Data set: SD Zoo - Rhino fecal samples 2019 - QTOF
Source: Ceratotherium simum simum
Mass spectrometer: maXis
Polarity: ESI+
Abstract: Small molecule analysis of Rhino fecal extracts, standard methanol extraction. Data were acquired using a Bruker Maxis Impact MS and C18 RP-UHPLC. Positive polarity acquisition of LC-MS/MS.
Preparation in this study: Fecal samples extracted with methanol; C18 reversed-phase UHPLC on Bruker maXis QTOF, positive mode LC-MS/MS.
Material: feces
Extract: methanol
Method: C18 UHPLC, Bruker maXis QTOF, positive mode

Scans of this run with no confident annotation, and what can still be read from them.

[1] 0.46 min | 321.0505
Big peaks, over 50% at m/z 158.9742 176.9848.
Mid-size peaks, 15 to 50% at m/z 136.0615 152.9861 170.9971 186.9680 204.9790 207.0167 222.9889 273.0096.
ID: Candidate ion formulas, none certain: C9H13N4O7S+ 0.08.

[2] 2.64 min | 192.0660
Big peaks, over 50% at m/z 128.0500 [C9H6N+ (CH2O2 + H2O lost)] 146.0606 [C9H8NO+ (CH2O2 lost)].
Mid-size peaks, 15 to 50% at m/z 135.0433 150.0914.
Small peaks, up to 15% at m/z 105.0686 107.0492 [C7H7O+ (C3H3NO2 lost)] 108.0805 [C7H10N+ (C3O3 lost)] 129.0526 147.0643 181.0783.
ID: Ion formula probably C10H10NO3+. The call may need more than this one scan.

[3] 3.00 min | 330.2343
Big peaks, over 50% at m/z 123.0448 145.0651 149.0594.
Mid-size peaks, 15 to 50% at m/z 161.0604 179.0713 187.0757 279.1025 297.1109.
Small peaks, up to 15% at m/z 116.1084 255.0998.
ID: Low-mass fragments fit 123.0448 C7H7O2+.

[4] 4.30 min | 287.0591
Big peaks, over 50% at m/z 156.0222 [C7H7ClNO+ (C8H5NO lost)] 287.0588 [C15H12ClN2O2+ (precursor)].
Mid-size peaks, 15 to 50% at m/z 158.0192 181.0169 [C8H6ClN2O+ (C7H6O lost)] 224.0946 [C14H12N2O+•] 259.0640 [C14H12ClN2O+ (CO lost)].
Small peaks, up to 15% at m/z 159.1173 183.0114 195.0936 223.0845.
ID: Ion formula probably C15H12ClN2O2+.

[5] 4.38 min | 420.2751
Big peaks, over 50% at m/z 420.2767 [C24H38NO5+ (precursor)].
Mid-size peaks, 15 to 50% at m/z 374.2683 [C23H36NO3+ (CH2O2 lost)].
Small peaks, up to 15% at m/z 133.0654 [C9H9O+] 147.0412 272.2035 273.1972 290.2105 375.2676 384.2578 402.2759.
ID: Ion formula probably C24H38NO5+. This scan alone may not settle the call.
Ranked candidates for C24H37NO5 [M+H]+: Aspochalasin E, CC1=CC2C=C(C)C(C)C3C(CC(C)C)NC(=O)C23C(=O)CC(O)C(O)C(O)CC1, p=8% | CC1=CC2C(O)C(C)=C(C)C3C(CC(C)C)NC(=O)C23C(=O)CC(O)C(O)CCC1, p=4% | other, p=88%

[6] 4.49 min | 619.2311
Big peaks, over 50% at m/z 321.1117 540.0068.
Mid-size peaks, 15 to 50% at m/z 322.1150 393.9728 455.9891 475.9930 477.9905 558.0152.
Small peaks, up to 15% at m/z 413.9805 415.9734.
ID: Ion formula C36H36NaO8+; adduct and structure open. This ion alone may not settle the call. Some main peaks are unassigned, so the spectrum may be mixed.

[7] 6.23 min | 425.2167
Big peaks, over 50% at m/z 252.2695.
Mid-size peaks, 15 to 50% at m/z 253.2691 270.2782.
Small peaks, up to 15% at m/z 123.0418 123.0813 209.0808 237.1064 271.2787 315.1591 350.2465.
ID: Low-mass fragments fit 123.0813 C8H11O+.
